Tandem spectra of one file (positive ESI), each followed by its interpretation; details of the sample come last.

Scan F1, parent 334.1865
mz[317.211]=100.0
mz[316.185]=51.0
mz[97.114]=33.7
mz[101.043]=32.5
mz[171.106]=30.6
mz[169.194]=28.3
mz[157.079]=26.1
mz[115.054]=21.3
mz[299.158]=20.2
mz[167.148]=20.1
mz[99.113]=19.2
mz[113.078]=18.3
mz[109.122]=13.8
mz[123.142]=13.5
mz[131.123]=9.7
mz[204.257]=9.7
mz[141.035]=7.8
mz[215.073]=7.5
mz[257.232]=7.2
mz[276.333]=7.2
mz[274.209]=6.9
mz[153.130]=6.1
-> Best ion formula, uncertain: C15H28NO7+. A better scan would help confirm this. Much of the strong signal is not assigned to this ion. It comes off at 4.5 min.

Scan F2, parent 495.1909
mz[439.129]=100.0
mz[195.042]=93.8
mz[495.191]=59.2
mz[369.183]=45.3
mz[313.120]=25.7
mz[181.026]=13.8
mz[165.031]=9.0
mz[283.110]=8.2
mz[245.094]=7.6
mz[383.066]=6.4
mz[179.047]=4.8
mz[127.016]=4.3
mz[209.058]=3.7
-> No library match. Ranked ion formulas (unconfirmed): C21H37O9P2+ (98% of fragment height). The first would be C21H36O9P2 as [M+H]+. Under C21H37O9P2+: fragments: 439.129 C17H29O9P2+, 383.066 C13H21O9P2+, 369.183 C19H30O5P+, 313.120 C15H22O5P+, 283.110 C14H20O4P+, 245.094 C11H18O4P+, 195.042 C6H12O5P+, 181.026 C5H10O5P+, 179.047 C6H12O4P+, 165.031 C5H10O4P+, 127.016 C2H8O4P+. Precursor loses C4H8 to 439.129. It comes off at 4.5 min.

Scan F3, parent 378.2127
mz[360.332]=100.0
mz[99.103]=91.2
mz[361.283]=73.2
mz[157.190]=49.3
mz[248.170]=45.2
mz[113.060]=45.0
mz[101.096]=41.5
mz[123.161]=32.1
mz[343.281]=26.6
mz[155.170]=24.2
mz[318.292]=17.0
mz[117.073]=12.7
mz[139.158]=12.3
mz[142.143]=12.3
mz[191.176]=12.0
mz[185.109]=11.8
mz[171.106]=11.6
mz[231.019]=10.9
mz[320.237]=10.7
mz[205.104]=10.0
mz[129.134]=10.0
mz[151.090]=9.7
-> Best ion formula, uncertain: C17H32NO8+. A better scan would help confirm this. It comes off at 4.7 min.

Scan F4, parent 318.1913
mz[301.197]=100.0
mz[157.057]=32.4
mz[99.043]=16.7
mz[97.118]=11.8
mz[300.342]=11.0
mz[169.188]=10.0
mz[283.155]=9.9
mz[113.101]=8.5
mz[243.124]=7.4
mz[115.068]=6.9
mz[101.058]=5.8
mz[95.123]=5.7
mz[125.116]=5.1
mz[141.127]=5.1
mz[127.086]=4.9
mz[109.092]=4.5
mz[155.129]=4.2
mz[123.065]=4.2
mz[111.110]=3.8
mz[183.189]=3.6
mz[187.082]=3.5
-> Composition C15H28NO6+; not identified further. A better scan would help confirm this. Much of the strong signal is not assigned to this ion. It comes off at 4.4 min.

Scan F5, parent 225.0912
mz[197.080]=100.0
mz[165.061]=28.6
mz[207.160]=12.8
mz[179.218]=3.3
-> Composition C15H13O2+; not identified further. A better scan would help confirm this. It comes off at 4.4 min.

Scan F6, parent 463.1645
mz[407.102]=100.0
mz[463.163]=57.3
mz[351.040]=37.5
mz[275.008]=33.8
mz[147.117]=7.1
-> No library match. Formula: undetermined. Precursor loses C4H8 to 407.102. Fragments with one fitting formula: 147.117 C11H15+. It comes off at 4.6 min.

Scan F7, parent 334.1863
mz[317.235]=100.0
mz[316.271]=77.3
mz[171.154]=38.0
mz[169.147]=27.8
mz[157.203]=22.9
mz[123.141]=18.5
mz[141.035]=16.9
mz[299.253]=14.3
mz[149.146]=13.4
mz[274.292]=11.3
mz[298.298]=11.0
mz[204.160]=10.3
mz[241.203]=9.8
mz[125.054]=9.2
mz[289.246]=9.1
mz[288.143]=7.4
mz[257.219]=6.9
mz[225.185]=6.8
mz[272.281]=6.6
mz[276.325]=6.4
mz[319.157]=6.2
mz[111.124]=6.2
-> Composition C15H28NO7+; not identified further. A better scan would help confirm this. It comes off at 4.7 min.

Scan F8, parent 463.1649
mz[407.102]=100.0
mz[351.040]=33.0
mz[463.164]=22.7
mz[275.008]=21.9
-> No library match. Ranked ion formulas (unconfirmed): C20H33O8P2+ (100% of fragment height). Precursor loses C4H8 to 407.102. It comes off at 4.5 min.

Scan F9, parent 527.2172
mz[227.068]=100.0 <C7H16O6P+>
mz[401.209]=89.8 <C20H34O6P+>
mz[127.016]=62.5 <C2H8O4P+>
mz[245.094]=52.3 <C11H18O4P+>
mz[241.063]=22.6 <C11H14O4P+>
mz[189.031]=20.9 <C7H10O4P+>
mz[197.058]=17.8 <C6H14O5P+>
mz[179.047]=10.4 <C6H12O4P+>
mz[101.060]=4.0 <C5H9O2+>
mz[301.157]=3.1
mz[527.216]=3.0 <C22H41O10P2+ precursor>
-> Likely formula C22H40O10P2 ([M+H]+, ion C22H41O10P2+). Estimated probability 0.81. It comes off at 4.5 min.
Structure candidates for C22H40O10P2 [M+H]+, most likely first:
- COP(=O)(OC)OCC(CO)(CO)COP(=O)(OC)Oc1ccc(C(C)(C)C)cc1C(C)(C)C (in silico): 14%
- other: 86%

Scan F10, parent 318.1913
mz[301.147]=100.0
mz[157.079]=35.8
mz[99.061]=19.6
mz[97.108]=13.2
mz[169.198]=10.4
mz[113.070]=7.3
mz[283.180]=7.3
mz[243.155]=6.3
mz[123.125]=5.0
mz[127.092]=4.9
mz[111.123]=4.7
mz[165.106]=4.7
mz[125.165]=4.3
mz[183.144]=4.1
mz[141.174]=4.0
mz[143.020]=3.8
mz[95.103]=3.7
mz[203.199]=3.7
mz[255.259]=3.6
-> Composition C15H28NO6+; not identified further. A better scan would help confirm this. Much of the strong signal is not assigned to this ion. It comes off at 4.7 min.

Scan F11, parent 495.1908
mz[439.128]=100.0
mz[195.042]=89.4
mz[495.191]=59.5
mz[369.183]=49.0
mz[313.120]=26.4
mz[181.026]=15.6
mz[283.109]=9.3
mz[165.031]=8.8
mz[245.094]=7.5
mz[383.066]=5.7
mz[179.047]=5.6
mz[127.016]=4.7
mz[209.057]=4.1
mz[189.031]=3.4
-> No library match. Ranked ion formulas (unconfirmed): C21H37O9P2+ (100% of fragment height). The first would be C21H36O9P2 as [M+H]+. Under C21H37O9P2+: main product ions: 439.128 C17H29O9P2+, 383.066 C13H21O9P2+, 369.183 C19H30O5P+, 313.120 C15H22O5P+, 283.109 C14H20O4P+, 245.094 C11H18O4P+, 209.057 C7H14O5P+, 195.042 C6H12O5P+, 181.026 C5H10O5P+, 179.047 C6H12O4P+, 165.031 C5H10O4P+, 127.016 C2H8O4P+. Precursor loses C4H8 to 439.128. It comes off at 4.6 min.

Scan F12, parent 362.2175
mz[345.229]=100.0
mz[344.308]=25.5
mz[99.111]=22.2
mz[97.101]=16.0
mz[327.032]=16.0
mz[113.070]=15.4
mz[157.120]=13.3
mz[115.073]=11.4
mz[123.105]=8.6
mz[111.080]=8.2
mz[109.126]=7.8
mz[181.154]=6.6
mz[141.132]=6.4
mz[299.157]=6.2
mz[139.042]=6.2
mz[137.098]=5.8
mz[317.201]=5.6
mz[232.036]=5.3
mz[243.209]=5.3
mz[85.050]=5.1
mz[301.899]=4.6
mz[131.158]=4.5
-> Composition C17H32NO7+; not identified further. A better scan would help confirm this. Much of the strong signal is not assigned to this ion. It comes off at 4.7 min.

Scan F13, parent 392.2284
mz[99.044]=100.0 <C5H7O2+>
mz[97.064]=73.0 <C6H9O+>
mz[113.060]=70.3 <C6H9O2+>
mz[115.075]=52.9 <C6H11O2+>
mz[101.060]=31.4 <C5H9O2+>
mz[157.086]=26.8 <C8H13O3+>
mz[374.237]=22.6
mz[149.022]=21.6 <C8H5O3+>
mz[141.090]=20.1 <C8H13O2+>
mz[121.100]=19.9
mz[131.070]=18.7 <C6H11O3+>
mz[137.096]=18.5 <C9H13O+>
mz[374.270]=17.5
mz[169.083]=16.5
mz[127.075]=15.9 <C7H11O2+>
mz[123.081]=15.8 <C8H11O+>
mz[293.159]=15.5 <C13H25O7+ loss of C5H9NO>
mz[125.096]=15.3 <C8H13O+>
mz[108.900]=14.9
mz[166.134]=14.8
mz[349.035]=13.0
mz[204.221]=12.5
-> Best ion formula, uncertain: C18H34NO8+. Estimated probability 0.64. It comes off at 4.5 min.

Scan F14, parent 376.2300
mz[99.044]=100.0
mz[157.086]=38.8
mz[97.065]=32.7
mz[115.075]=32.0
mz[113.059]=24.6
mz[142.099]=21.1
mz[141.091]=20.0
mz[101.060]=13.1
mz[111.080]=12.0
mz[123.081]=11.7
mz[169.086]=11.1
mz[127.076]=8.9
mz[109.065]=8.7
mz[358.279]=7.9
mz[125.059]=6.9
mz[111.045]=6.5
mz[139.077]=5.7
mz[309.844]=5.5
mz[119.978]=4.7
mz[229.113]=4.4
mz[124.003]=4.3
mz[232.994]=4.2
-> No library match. Ranked ion formulas (unconfirmed): C16H35NNaO7+ (81% of fragment height). The first would be C16H35NO7 as [M+Na]+. Under C16H35NNaO7+: fragments: 169.086 C9H13O3+, 157.086 C8H13O3+, 141.091 C8H13O2+, 127.076 C7H11O2+, 125.059 C7H9O2+, 123.081 C8H11O+, 115.075 C6H11O2+, 113.059 C6H9O2+, 111.080 C7H11O+, 111.045 C6H7O2+, 109.065 C7H9O+, 101.060 C5H9O2+, 99.044 C5H7O2+, 97.065 C6H9O+. It comes off at 4.8 min.

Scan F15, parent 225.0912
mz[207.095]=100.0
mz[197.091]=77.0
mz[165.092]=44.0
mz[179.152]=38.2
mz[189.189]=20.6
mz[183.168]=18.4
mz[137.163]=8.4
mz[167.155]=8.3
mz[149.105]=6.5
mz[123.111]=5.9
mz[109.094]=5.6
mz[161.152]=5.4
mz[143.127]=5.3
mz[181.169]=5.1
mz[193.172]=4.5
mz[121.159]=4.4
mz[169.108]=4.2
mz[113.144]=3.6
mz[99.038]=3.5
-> Composition C15H13O2+; not identified further. A better scan would help confirm this. Much of the strong signal is not assigned to this ion. It comes off at 4.6 min.

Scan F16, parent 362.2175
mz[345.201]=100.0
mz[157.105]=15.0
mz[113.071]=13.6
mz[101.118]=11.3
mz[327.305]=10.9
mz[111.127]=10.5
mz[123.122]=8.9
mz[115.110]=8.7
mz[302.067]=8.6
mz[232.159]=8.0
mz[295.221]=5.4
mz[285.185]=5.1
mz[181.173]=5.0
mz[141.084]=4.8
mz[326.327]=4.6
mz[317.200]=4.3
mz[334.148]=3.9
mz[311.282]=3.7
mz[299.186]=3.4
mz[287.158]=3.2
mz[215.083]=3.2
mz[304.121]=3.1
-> Composition C17H32NO7+; not identified further. A better scan would help confirm this. Much of the strong signal is not assigned to this ion. It comes off at 4.5 min.

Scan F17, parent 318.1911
mz[99.044]=100.0 <C5H7O2+>
mz[97.065]=40.8 <C6H9O+>
mz[115.075]=38.3 <C6H11O2+>
mz[157.086]=34.4 <C8H13O3+>
mz[113.060]=15.0 <C6H9O2+>
mz[101.060]=12.0 <C5H9O2+>
mz[318.188]=8.1 <C15H28NO6+ precursor>
mz[141.091]=7.3 <C8H13O2+>
mz[95.085]=6.9 <C7H11+>
mz[109.065]=6.2 <C7H9O+>
mz[123.080]=6.0 <C8H11O+>
mz[125.060]=5.5 <C7H9O2+>
mz[127.075]=5.0 <C7H11O2+>
mz[111.080]=4.9 <C7H11O+>
mz[169.086]=4.7 <C9H13O3+>
mz[145.050]=4.0 <C6H9O4+>
mz[109.102]=3.6
mz[137.096]=3.1
mz[142.100]=3.0
mz[111.044]=3.0
-> Likely formula C15H24O6 ([M+NH4]+, ion C15H28NO6+). Estimated probability 0.87. It comes off at 4.6 min.
Structure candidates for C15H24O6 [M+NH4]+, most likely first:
- CC=COC1C(C2COC(C)(C)O2)OC2OC(C)(C)OC21: 11%
- other: 89%

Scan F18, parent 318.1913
mz[99.044]=100.0 <C5H7O2+>
mz[97.065]=45.9 <C6H9O+>
mz[115.075]=45.6 <C6H11O2+>
mz[157.086]=42.6 <C8H13O3+>
mz[101.060]=17.3 <C5H9O2+>
mz[113.060]=15.7 <C6H9O2+>
mz[141.091]=8.4 <C8H13O2+>
mz[123.081]=8.0 <C8H11O+>
mz[95.085]=7.7 <C7H11+>
mz[109.065]=6.9 <C7H9O+>
mz[169.086]=6.5 <C9H13O3+>
mz[318.187]=6.3
mz[111.080]=6.0 <C7H11O+>
mz[125.060]=5.9 <C7H9O2+>
mz[111.044]=5.4 <C6H7O2+>
mz[165.092]=4.6 <C10H13O2+>
mz[127.076]=3.8
mz[155.107]=3.7
mz[145.050]=3.5
mz[137.097]=3.3
mz[179.108]=3.3
mz[203.093]=3.2
-> Likely formula C15H24O6 ([M+NH4]+, ion C15H28NO6+). Estimated probability 0.88. It comes off at 4.4 min.
Structure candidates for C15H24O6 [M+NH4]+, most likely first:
- CC=COC1C(C2COC(C)(C)O2)OC2OC(C)(C)OC21: 11%
- other: 89%

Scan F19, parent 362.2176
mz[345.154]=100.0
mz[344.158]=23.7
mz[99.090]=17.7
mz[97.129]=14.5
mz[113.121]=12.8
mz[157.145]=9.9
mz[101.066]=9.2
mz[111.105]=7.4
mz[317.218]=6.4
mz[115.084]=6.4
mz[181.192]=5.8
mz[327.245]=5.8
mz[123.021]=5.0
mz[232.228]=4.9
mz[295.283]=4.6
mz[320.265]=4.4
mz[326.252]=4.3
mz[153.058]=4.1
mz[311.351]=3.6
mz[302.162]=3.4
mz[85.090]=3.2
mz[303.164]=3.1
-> Composition C17H32NO7+; not identified further. A better scan would help confirm this. Much of the strong signal is not assigned to this ion. It comes off at 4.4 min.

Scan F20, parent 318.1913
mz[99.044]=100.0 <C5H7O2+>
mz[97.065]=46.2 <C6H9O+>
mz[157.086]=44.0 <C8H13O3+>
mz[115.075]=37.7 <C6H11O2+>
mz[101.060]=17.7 <C5H9O2+>
mz[113.060]=14.6 <C6H9O2+>
mz[141.091]=9.3 <C8H13O2+>
mz[123.080]=9.2 <C8H11O+>
mz[95.086]=8.6 <C7H11+>
mz[169.086]=7.7 <C9H13O3+>
mz[111.044]=6.5 <C6H7O2+>
mz[318.188]=6.4 <C15H28NO6+ precursor>
mz[145.050]=6.2 <C6H9O4+>
mz[127.076]=5.7 <C7H11O2+>
mz[109.065]=5.5 <C7H9O+>
mz[125.060]=5.1 <C7H9O2+>
mz[137.096]=4.8 <C9H13O+>
mz[111.081]=4.7 <C7H11O+>
mz[121.101]=4.7 <C9H13+>
mz[143.069]=4.3 <C7H11O3+>
mz[203.093]=3.8
mz[109.102]=3.5
-> Likely formula C15H24O6 ([M+NH4]+, ion C15H28NO6+). Estimated probability 0.87. It comes off at 4.7 min.
Structure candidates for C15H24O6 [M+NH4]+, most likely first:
- CC=COC1C(C2COC(C)(C)O2)OC2OC(C)(C)OC21: 11%
- other: 89%

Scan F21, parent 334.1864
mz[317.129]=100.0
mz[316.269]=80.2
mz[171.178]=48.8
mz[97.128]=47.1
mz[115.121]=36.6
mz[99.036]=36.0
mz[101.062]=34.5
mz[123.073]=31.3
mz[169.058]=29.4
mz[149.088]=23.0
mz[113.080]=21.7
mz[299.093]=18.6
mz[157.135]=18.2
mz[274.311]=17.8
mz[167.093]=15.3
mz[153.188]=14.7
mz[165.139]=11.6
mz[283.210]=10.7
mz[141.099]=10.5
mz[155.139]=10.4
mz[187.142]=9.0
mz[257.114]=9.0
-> Best ion formula, uncertain: C15H28NO7+. A better scan would help confirm this. Much of the strong signal is not assigned to this ion. It comes off at 4.4 min.

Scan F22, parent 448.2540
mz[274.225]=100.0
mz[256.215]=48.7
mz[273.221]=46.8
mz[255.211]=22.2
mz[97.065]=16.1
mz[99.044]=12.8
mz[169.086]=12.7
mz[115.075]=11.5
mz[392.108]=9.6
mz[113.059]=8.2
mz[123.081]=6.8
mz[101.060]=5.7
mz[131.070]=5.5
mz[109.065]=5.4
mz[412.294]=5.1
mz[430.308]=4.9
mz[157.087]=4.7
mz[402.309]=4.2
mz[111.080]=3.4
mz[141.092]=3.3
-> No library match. Formula: undetermined. Fragments with one fitting formula: 169.086 C9H13O3+, 131.070 C6H11O3+, 123.081 C8H11O+, 115.075 C6H11O2+, 109.065 C7H9O+, 101.060 C5H9O2+, 99.044 C5H7O2+, 97.065 C6H9O+. It comes off at 4.3 min.

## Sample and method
Organism or sample type: Homo sapiens
Acquired on: LTQ Velos ETD
Clinical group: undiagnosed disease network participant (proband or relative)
Method: LC-MS/MS lipidomics positive mode
Material: blood plasma
Title: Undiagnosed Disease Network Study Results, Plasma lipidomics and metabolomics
